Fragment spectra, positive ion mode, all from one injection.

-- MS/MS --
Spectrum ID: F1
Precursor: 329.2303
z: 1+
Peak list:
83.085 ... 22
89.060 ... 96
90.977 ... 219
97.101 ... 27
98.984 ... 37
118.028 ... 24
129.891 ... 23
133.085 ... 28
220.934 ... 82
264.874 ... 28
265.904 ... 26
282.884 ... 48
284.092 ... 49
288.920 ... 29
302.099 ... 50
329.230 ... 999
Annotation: Tentative composition C16H34NaO5+. Another ion of the same compound would help confirm this. Retention 324 s.

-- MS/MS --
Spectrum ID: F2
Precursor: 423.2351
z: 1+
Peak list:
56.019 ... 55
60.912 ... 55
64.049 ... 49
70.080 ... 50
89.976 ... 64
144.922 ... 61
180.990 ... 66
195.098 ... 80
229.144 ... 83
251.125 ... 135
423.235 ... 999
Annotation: Tentative composition C21H36NaO7+. Retention 325 s.

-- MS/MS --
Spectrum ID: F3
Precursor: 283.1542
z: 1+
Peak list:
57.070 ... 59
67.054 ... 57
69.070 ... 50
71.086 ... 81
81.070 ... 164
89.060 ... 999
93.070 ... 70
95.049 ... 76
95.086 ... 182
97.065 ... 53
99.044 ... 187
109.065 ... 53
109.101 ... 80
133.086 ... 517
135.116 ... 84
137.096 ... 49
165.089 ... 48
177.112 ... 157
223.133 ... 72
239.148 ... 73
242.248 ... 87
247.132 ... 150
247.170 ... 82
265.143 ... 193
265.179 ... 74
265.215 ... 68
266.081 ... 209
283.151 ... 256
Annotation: C15H23O5+; most likely C15H22O5 as [M+H]+. No structure assigned. Retention 325 s.
Peaks: 283.151 = precursor; 265.143 = C15H21O4+ (loss of H2O); 247.132 = C15H19O3+ (loss of 2 H2O); 223.133 = C13H19O3+ (loss of C2H4O2); 177.112 = C8H17O4+; 137.096 = C9H13O+; 135.116 = C10H15+; 133.086 = C6H13O3+; 109.101 = C8H13+; 109.065 = C7H9O+; 99.044 = C5H7O2+; 97.065 = C6H9O+; 95.086 = C7H11+; 95.049 = C6H7O+; 93.070 = C7H9+; 89.060 = C4H9O2+; 81.070 = C6H9+; 71.086 = C5H11+; 69.070 = C5H9+; 67.054 = C5H7+; 57.070 = C4H9+

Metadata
MS platform: Q Exactive
Method: C18 positive ESI Q Exactive Plus
Run type: blank
Data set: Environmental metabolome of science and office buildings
Tags: built environment
Repository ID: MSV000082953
